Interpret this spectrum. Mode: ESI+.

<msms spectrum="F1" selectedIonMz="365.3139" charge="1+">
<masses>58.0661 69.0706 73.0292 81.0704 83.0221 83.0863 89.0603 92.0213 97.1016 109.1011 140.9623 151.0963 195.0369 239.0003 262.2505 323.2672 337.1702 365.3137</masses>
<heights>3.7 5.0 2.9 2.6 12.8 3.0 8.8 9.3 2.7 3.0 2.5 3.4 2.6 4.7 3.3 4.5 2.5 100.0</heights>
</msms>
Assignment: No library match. No formula scored well. Neutral losses: C3H6 to 323.2672. Fragments with one fitting formula: 109.1011 C8H13+, 97.1016 C7H13+, 89.0603 C4H9O2+, 83.0863 C6H11+, 81.0704 C6H9+, 73.0292 C3H5O2+, 69.0706 C5H9+. Commonly read as 89.0603 (polyethylene glycol unit), though other structures fit. Retention 5.3 min.

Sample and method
Species: Homo sapiens
Instrument: Q-Exactive MS
Study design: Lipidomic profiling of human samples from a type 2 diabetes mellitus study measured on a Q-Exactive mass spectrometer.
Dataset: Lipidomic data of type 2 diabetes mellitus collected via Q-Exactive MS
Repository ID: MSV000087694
